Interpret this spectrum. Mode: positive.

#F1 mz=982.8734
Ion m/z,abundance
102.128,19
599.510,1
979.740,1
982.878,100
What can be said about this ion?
Tentative composition C63H116NO6+. A better scan would help confirm this. (p = 0.80). RT 10.3 min.

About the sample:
Organism: Homo sapiens
Material: plasma
Method: reversed-phase LC-MS positive mode QTOF
Neuropathy: absent
Clinical group: diabetic
Title: Metabolomics Workbench ST000743 - GNPS - Metabolomics of bariatric weight loss
Tags: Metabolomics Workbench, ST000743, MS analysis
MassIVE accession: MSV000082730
